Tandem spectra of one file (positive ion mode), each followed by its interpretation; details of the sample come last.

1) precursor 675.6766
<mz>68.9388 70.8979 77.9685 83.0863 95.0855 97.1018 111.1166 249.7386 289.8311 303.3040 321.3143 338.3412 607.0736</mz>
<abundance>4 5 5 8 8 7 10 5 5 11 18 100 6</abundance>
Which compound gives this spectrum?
Ion formula probably C44H87N2O2+. The call may need more than this one scan. Eluted at 3411 s.

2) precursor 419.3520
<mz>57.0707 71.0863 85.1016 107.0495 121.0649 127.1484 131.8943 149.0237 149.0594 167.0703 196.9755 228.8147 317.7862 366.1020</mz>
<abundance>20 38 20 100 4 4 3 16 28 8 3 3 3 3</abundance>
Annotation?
Likely formula C27H46O3 ([M+H]+, ion C27H47O3+). Likely class: Fatty Acyls. Estimated probability 0.99. Eluted at 3539 s.
Candidates for C27H46O3 [M+H]+, with the chance of each: octadecyl 3-(4-hydroxyphenyl)propanoate, CCCCCCCCCCCCCCCCCCOC(=O)CCc1ccc(O)cc1: 29% | none of these: 71%
Peak formulas, by exact mass: 57.0707 = C4H9+ | 71.0863 = C5H11+ | 85.1016 = C6H13+ | 107.0495 = C7H7O+ | 127.1484 = C9H19+ | 149.0594 = C9H9O2+ | 167.0703 = C9H11O3+

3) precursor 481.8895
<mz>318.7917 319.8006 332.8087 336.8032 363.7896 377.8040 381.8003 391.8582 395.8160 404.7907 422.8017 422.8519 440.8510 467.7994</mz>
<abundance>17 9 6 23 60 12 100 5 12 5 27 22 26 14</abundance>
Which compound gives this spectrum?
Likely inorganic or metal-containing ion. Estimated probability 0.80. Eluted at 3388 s.

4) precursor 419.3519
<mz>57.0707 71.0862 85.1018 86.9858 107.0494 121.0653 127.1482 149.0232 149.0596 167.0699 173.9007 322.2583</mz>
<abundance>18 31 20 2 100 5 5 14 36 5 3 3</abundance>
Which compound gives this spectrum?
Likely formula C27H46O3 ([M+H]+, ion C27H47O3+). Likely class: Fatty Acyls. Estimated probability 0.99. Eluted at 3561 s.
Candidates for C27H46O3 [M+H]+, with the chance of each: octadecyl 3-(4-hydroxyphenyl)propanoate, CCCCCCCCCCCCCCCCCCOC(=O)CCc1ccc(O)cc1: 29% | none of these: 71%
Peak formulas, by exact mass: 57.0707 = C4H9+ | 71.0862 = C5H11+ | 85.1018 = C6H13+ | 107.0494 = C7H7O+ | 121.0653 = C8H9O+ | 127.1482 = C9H19+ | 149.0596 = C9H9O2+

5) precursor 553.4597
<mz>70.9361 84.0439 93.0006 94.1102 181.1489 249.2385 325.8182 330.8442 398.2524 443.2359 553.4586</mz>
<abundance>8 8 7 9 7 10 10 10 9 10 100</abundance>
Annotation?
Ion formula C35H62NaO3+; adduct and structure open. Another ion of the same compound would help confirm this. Eluted at 3396 s.

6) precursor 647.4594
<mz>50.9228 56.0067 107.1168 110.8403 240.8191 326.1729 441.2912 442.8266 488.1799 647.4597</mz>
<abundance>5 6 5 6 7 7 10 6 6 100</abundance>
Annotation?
Ion formula probably C42H64O3P+. Eluted at 3388 s.

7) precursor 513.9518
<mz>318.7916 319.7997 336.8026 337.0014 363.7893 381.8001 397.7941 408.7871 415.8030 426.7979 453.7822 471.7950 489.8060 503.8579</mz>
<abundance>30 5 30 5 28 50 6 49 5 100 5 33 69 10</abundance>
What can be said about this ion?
Likely inorganic or metal-containing ion. Estimated probability 0.80. Eluted at 3430 s.

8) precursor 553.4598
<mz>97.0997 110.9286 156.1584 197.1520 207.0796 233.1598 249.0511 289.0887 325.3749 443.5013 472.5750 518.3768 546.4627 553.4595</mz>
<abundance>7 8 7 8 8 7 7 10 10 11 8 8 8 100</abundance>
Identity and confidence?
Ion formula C35H62NaO3+; adduct and structure open. Another ion of the same compound would help confirm this. Eluted at 3460 s.

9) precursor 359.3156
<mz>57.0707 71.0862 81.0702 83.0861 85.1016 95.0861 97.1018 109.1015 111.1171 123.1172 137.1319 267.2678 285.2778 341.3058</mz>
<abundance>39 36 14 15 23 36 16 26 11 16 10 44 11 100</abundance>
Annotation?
Likely the lipid MG 18:0 (C21H42O4, [M+H]+). Estimated probability 0.75. Eluted at 3605 s.
Peak formulas, by exact mass: 57.0707 = C4H9+ | 71.0862 = C5H11+ | 81.0702 = C6H9+ | 83.0861 = C6H11+ | 85.1016 = C6H13+ | 95.0861 = C7H11+ | 97.1018 = C7H13+ | 109.1015 = C8H13+ | 111.1171 = C8H15+ | 123.1172 = C9H15+ | 341.3058 = C21H41O3+ (H2O lost)

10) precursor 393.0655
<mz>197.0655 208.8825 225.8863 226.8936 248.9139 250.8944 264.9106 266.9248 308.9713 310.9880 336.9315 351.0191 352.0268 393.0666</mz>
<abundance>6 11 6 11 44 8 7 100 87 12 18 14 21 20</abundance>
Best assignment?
Likely inorganic or metal-containing ion. Estimated probability 0.80. Eluted at 3618 s.

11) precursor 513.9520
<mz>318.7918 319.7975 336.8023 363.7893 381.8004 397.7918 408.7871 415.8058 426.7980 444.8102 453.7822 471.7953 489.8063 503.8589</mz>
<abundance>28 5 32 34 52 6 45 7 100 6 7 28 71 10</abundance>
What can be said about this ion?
Likely inorganic or metal-containing ion. Estimated probability 0.80. Eluted at 3267 s.

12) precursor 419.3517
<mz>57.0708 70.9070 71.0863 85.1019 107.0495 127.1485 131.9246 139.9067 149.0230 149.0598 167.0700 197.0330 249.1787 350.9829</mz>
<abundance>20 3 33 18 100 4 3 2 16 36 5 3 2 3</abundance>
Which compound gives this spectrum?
Likely formula C27H46O3 ([M+H]+, ion C27H47O3+). Likely class: Fatty Acyls. Estimated probability 0.99. Eluted at 3405 s.
Candidates for C27H46O3 [M+H]+, with the chance of each: octadecyl 3-(4-hydroxyphenyl)propanoate, CCCCCCCCCCCCCCCCCCOC(=O)CCc1ccc(O)cc1: 29% | none of these: 71%
Peak formulas, by exact mass: 57.0708 = C4H9+ | 71.0863 = C5H11+ | 85.1019 = C6H13+ | 107.0495 = C7H7O+ | 127.1485 = C9H19+ | 149.0598 = C9H9O2+ | 167.0700 = C9H11O3+

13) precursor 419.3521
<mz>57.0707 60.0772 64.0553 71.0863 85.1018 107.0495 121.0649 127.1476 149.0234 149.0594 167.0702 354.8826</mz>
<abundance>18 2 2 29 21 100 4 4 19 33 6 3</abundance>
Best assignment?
Likely formula C27H46O3 ([M+H]+, ion C27H47O3+). Likely class: Fatty Acyls. Estimated probability 0.99. Eluted at 3604 s.
Candidates for C27H46O3 [M+H]+, with the chance of each: octadecyl 3-(4-hydroxyphenyl)propanoate, CCCCCCCCCCCCCCCCCCOC(=O)CCc1ccc(O)cc1: 29% | none of these: 71%
Peak formulas, by exact mass: 57.0707 = C4H9+ | 71.0863 = C5H11+ | 85.1018 = C6H13+ | 107.0495 = C7H7O+ | 121.0649 = C8H9O+ | 149.0594 = C9H9O2+ | 167.0702 = C9H11O3+

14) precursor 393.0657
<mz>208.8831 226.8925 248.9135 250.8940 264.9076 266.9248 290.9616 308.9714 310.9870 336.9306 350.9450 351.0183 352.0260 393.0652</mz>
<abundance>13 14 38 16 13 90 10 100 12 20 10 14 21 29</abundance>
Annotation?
Likely inorganic or metal-containing ion. Estimated probability 0.80. Eluted at 3451 s.

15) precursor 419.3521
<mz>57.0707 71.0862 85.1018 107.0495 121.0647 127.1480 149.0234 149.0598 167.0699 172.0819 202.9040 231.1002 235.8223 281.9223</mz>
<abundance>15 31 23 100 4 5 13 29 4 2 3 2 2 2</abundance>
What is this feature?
Likely formula C27H46O3 ([M+H]+, ion C27H47O3+). Likely class: Fatty Acyls. Estimated probability 0.99. Eluted at 3496 s.
Candidates for C27H46O3 [M+H]+, with the chance of each: octadecyl 3-(4-hydroxyphenyl)propanoate, CCCCCCCCCCCCCCCCCCOC(=O)CCc1ccc(O)cc1: 29% | none of these: 71%
Peak formulas, by exact mass: 57.0707 = C4H9+ | 71.0862 = C5H11+ | 85.1018 = C6H13+ | 107.0495 = C7H7O+ | 127.1480 = C9H19+ | 149.0598 = C9H9O2+

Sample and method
Organism or sample type: Natronolimnobius baerhuensis
MS platform: Q Exactive
Study design: Intact polar lipids of haloarchaea isolated from hypersaline lakes were profiled by LC-MS/MS. Each species or strain was run once, so the design compares organisms without replicates.
This injection: strain: JCM 12253; material: archaeal cells, intact polar lipids
Dataset: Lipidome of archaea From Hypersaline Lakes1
